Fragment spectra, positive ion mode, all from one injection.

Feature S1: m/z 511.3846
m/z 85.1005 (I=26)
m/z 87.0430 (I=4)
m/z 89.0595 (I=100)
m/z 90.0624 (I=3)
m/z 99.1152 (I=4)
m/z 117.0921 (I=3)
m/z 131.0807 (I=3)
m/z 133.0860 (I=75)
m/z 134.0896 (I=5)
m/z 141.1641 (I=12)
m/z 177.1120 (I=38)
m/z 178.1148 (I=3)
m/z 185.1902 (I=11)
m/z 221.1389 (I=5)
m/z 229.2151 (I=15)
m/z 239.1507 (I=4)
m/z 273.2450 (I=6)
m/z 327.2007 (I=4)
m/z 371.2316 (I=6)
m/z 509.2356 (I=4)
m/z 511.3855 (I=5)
Tentatively CCCCCCCCCCOCCOCCOCCOCCOCCOCCOCCOCCO or a related isomer (C26H54O9, [M+H]+). Likely class: Organooxygen compounds. Observed at 4.9 min.
Peaks: 511.3855 = precursor; 327.2007 = C14H31O8+; 229.2151 = C14H29O2+; 221.1389 = C10H21O5+; 185.1902 = C12H25O+; 177.1120 = C8H17O4+; 141.1641 = C10H21+; 133.0860 = C6H13O3+; 89.0595 = C4H9O2+; 85.1005 = C6H13+
Possible structures for C26H54O9 [M+H]+ (probability): 0.35 CCCCCCCCCCOCCOCCOCCOCCOCCOCCOCCOCCO; 0.65 none of these

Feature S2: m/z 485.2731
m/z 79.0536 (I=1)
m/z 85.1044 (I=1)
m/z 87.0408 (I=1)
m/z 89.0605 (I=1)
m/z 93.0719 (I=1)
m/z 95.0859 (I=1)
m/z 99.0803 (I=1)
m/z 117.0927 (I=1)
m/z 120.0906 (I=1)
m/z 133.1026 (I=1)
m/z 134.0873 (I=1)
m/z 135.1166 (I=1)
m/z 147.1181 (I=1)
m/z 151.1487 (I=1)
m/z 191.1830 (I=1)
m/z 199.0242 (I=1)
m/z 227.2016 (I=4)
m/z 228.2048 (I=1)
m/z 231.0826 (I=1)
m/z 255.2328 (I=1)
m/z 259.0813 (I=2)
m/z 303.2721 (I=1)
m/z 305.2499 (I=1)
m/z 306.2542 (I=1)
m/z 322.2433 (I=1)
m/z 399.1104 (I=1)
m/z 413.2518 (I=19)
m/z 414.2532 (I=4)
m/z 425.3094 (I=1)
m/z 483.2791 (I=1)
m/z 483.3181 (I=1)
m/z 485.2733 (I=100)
Small ions: 95.0859 C7H11+, 79.0536 C6H7+. Observed at 5.9 min.

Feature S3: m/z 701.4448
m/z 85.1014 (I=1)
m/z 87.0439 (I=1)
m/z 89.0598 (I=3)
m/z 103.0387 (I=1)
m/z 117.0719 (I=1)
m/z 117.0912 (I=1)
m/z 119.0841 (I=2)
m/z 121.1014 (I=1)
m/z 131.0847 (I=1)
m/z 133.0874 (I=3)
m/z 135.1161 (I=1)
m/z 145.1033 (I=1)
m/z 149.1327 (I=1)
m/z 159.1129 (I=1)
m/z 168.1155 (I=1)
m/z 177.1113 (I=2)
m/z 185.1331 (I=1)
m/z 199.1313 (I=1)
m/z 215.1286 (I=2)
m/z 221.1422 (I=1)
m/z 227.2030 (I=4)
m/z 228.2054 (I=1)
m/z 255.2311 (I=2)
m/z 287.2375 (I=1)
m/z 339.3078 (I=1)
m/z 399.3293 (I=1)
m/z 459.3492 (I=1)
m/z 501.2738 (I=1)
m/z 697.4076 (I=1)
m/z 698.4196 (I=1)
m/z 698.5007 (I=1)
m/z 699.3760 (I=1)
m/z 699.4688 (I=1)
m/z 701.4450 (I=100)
Small ions: 149.1327 C11H17+, 135.1161 C10H15+, 121.1014 C9H13+, 103.0387 C4H7O3+, 89.0598 C4H9O2+, 87.0439 C4H7O2+, 85.1014 C6H13+. Commonly read as 89.0598 (polyethylene glycol unit), though other structures fit. Observed at 6.2 min.

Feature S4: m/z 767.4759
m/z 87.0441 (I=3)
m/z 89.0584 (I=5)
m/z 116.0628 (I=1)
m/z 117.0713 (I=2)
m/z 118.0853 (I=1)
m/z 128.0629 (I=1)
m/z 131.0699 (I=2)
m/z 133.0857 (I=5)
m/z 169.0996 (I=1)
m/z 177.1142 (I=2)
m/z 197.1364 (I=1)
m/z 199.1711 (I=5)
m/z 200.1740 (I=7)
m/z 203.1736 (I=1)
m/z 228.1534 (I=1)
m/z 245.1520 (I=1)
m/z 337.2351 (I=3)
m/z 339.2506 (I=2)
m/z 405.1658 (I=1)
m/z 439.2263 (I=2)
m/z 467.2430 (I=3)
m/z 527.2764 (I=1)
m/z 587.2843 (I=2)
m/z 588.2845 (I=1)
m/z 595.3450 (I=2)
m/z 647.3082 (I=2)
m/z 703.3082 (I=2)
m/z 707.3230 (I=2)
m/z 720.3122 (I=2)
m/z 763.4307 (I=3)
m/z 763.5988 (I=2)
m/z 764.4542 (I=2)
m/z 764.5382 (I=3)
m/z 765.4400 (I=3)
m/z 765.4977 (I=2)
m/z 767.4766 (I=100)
Small ions: 118.0853 C5H12NO2+, 87.0441 C4H7O2+. Observed at 4.7 min.

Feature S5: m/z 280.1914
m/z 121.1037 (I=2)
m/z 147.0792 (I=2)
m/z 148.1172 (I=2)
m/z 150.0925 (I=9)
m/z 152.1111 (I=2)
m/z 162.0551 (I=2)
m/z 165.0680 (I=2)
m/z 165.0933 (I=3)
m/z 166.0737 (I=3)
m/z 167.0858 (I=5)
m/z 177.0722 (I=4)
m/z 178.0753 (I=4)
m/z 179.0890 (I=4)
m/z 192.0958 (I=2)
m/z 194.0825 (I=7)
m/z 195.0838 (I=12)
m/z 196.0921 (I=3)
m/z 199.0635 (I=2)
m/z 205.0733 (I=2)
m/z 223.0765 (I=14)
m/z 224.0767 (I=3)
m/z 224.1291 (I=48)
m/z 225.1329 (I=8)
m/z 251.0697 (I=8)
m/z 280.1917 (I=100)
Ion formula C16H26NO3+; adduct and structure open. Observed at 4.8 min.
Peaks: 280.1917 = precursor; 224.1291 = C12H18NO3+ (loss of C4H8); 194.0825 = C10H12NO3+ (loss of C6H14); 167.0858 = C13H11+; 150.0925 = C9H12NO+

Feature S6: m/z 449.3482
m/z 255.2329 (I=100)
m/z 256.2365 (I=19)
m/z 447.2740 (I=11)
Ion C24H49O7+, likely [M+H]+ of C24H48O7; structure open. Likely class: Fatty Acyls. Observed at 6.2 min.
Peaks: 255.2329 = C16H31O2+
Possible structures for C24H48O7 [M+H]+ (probability): 0.30 CCCCCCCCCCCCCC(=O)OCCOCCOCCOCCOCCO; 0.70 none of these

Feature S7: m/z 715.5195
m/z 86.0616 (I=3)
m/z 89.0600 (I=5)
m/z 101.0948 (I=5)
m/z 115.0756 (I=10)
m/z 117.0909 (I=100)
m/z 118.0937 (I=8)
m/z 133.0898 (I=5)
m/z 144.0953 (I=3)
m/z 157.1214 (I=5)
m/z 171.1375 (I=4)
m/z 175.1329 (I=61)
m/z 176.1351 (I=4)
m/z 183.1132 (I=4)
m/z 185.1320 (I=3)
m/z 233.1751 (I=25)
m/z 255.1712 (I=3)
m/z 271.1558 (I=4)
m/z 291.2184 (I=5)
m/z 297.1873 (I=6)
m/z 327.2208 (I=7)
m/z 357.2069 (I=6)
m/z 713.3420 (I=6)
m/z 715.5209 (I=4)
Likely PPG (12), CC(O)COC(C)COC(C)COC(C)COC(C)COC(C)COC(C)COC(C)COC(C)COC(C)COC(C)COC(C)CO or a close isomer (C36H74O13, [M+H]+). Likely class: Organooxygen compounds. Observed at 4.5 min.
Peaks: 715.5209 = precursor; 357.2069 = C22H29O4+; 291.2184 = C15H31O5+; 233.1751 = C12H25O4+; 175.1329 = C9H19O3+; 157.1214 = C9H17O2+; 117.0909 = C6H13O2+; 115.0756 = C6H11O2+; 89.0600 = C4H9O2+
Possible structures for C36H74O13 [M+H]+ (probability): 0.32 PPG (12), CC(O)COC(C)COC(C)COC(C)COC(C)COC(C)COC(C)COC(C)COC(C)COC(C)COC(C)COC(C)CO; 0.68 none of these

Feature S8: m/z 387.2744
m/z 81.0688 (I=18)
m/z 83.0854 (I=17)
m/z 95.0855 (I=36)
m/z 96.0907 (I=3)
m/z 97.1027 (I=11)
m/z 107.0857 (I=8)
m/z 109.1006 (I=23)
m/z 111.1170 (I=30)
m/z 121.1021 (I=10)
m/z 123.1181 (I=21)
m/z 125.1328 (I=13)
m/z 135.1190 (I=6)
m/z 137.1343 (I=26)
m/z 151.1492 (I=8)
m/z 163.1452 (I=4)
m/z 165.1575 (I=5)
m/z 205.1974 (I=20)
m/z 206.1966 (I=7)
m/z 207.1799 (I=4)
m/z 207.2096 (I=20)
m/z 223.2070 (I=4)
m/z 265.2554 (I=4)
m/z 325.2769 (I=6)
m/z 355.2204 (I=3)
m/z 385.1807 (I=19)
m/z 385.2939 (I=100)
Best ion formula, uncertain: C21H39O6+. Observed at 5.7 min.

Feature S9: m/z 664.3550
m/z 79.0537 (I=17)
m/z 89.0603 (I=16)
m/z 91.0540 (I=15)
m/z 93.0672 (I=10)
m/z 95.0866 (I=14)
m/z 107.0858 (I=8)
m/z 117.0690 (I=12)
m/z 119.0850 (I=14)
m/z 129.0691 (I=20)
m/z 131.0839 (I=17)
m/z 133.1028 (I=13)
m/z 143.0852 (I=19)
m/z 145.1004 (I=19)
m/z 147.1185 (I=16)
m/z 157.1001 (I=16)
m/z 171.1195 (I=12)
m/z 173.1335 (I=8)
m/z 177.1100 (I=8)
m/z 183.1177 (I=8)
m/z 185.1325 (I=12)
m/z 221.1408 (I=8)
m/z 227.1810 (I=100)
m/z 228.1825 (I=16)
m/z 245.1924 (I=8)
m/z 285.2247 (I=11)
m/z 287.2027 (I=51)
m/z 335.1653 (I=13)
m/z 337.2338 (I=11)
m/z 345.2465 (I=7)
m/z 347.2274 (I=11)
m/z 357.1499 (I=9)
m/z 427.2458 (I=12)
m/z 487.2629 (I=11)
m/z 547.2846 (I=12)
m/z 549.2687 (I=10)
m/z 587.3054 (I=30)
Best ion formula, uncertain: C31H54NO14+. Another ion of the same compound would help confirm this. Observed at 4.7 min.
Peaks: 587.3054 = C29H47O12+ (loss of C2H7NO2); 549.2687 = C29H41O10+; 357.1499 = C24H21O3+; 335.1653 = C22H23O3+; 227.1810 = C17H23+; 185.1325 = C14H17+; 183.1177 = C14H15+; 173.1335 = C13H17+; 145.1004 = C11H13+; 143.0852 = C11H11+; 129.0691 = C10H9+; 119.0850 = C9H11+; 117.0690 = C9H9+; 107.0858 = C8H11+; 95.0866 = C7H11+; 91.0540 = C7H7+; 89.0603 = C4H9O2+; 79.0537 = C6H7+

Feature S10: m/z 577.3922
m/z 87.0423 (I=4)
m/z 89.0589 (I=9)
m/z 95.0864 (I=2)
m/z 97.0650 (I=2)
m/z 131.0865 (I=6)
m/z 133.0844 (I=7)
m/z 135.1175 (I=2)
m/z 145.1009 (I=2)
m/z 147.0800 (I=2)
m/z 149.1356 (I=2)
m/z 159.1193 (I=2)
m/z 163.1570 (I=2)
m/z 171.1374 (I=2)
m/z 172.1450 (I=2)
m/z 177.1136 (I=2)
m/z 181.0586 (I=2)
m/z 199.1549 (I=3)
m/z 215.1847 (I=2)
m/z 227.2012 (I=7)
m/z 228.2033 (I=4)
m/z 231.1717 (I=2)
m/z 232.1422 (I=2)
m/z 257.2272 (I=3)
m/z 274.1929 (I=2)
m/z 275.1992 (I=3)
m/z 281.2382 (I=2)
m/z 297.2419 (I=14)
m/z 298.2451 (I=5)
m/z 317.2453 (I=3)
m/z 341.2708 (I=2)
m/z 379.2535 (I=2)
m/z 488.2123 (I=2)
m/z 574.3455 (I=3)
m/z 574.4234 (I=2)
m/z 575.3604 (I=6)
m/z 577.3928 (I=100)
Small ions: 145.1009 C11H13+, 135.1175 C10H15+, 131.0865 C10H11+, 95.0864 C7H11+, 89.0589 C4H9O2+. Commonly read as 89.0589 (polyethylene glycol unit), though other structures fit. Observed at 5.0 min.

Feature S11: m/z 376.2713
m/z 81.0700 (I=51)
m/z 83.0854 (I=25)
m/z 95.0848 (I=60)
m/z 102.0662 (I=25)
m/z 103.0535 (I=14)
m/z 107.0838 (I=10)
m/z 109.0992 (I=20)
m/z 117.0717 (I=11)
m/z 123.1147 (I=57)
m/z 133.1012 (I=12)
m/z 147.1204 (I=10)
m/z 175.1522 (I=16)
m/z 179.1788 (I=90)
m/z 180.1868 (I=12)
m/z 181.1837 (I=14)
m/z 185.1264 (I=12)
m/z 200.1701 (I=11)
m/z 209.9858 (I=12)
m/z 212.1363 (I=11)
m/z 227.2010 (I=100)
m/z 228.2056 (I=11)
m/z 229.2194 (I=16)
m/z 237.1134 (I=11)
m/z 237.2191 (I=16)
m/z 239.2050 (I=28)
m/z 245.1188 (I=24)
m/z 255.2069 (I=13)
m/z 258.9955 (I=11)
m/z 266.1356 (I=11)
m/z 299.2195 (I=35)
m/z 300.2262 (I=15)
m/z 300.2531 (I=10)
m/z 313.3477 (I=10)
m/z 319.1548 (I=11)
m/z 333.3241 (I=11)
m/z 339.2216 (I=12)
Small ions: 133.1012 C10H13+, 95.0848 C7H11+, 83.0854 C6H11+, 81.0700 C6H9+. Observed at 5.3 min.

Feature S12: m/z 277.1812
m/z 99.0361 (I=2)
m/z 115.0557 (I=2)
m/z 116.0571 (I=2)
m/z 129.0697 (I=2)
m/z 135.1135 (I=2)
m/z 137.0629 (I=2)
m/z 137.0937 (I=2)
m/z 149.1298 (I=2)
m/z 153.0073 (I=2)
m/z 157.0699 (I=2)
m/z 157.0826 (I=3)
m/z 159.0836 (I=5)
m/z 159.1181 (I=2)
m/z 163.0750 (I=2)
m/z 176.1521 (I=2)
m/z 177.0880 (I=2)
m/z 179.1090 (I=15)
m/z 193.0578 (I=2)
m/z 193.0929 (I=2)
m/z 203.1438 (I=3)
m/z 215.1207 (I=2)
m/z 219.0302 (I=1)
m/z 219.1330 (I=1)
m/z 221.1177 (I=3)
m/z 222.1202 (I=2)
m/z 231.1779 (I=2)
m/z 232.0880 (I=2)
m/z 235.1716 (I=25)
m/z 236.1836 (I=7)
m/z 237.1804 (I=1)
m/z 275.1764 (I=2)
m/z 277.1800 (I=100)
Ion C17H25O3+, likely [M+H]+ of C17H24O3; structure open. Observed at 5.0 min.

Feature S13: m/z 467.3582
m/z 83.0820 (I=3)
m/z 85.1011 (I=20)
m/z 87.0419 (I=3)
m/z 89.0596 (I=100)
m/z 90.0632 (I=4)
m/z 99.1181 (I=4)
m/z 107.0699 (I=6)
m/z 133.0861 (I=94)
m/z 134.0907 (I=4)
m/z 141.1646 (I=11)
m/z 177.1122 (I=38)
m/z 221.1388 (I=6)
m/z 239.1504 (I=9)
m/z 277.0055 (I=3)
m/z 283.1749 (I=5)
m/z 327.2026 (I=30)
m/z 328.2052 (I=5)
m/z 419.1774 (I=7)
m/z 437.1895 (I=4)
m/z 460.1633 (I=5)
Tentatively CCCCCCCCCCOCCOCCOCCOCCOCCOCCOCCO or a related isomer (C24H50O8, [M+H]+). Likely class: Organooxygen compounds. Observed at 4.9 min.
Peaks: 327.2026 = C14H31O8+; 283.1749 = C12H27O7+; 239.1504 = C10H23O6+; 221.1388 = C10H21O5+; 177.1122 = C8H17O4+; 141.1646 = C10H21+; 133.0861 = C6H13O3+; 107.0699 = C4H11O3+; 89.0596 = C4H9O2+; 85.1011 = C6H13+
Possible structures for C24H50O8 [M+H]+ (probability): 0.28 CCCCCCCCCCOCCOCCOCCOCCOCCOCCOCCO; 0.72 none of these

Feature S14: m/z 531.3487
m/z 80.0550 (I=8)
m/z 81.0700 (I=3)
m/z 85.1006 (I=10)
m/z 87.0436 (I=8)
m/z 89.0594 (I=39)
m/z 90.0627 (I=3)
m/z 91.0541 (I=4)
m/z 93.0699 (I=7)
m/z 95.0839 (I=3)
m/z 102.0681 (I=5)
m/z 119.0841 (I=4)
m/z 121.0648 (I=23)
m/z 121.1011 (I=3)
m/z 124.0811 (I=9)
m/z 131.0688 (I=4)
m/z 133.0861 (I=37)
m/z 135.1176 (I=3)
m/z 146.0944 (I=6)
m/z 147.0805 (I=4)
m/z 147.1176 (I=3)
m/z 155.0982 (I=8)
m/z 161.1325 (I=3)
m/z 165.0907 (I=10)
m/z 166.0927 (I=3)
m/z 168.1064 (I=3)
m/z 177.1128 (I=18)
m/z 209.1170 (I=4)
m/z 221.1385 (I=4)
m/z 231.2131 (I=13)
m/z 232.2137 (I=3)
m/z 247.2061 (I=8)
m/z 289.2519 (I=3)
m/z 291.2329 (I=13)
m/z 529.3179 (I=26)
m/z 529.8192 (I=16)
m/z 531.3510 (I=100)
Small ions: 161.1325 C12H17+, 147.1176 C11H15+, 135.1176 C10H15+, 121.1011 C9H13+, 93.0699 C7H9+, 91.0541 C7H7+, 89.0594 C4H9O2+, 87.0436 C4H7O2+, 85.1006 C6H13+, 81.0700 C6H9+. Commonly read as 89.0594 (polyethylene glycol unit), though other structures fit. Observed at 5.4 min.

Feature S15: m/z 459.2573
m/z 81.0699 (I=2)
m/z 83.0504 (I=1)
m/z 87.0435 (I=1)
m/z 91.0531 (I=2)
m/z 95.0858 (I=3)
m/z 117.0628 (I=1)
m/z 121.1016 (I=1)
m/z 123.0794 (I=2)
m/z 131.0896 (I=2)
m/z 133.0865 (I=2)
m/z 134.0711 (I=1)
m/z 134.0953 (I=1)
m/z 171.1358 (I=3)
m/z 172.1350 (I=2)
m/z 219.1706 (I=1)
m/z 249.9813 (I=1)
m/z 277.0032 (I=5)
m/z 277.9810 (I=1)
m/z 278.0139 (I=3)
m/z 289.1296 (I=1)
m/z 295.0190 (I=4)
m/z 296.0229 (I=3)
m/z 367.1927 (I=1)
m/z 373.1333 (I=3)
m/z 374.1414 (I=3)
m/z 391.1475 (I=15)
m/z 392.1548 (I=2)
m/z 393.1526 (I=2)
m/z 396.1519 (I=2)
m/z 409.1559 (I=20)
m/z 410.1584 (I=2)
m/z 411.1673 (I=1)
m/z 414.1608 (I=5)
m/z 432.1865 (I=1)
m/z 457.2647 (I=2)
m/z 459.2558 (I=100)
Small ions: 133.0865 C6H13O3+, 121.1016 C9H13+, 95.0858 C7H11+, 87.0435 C4H7O2+, 81.0699 C6H9+. Observed at 4.4 min.

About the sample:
Acquired on: maXis
Run type: blank
Method: RP C18 LC-MS/MS positive, maXis qTOF
Title: AMG 500 antibiotics 09222016
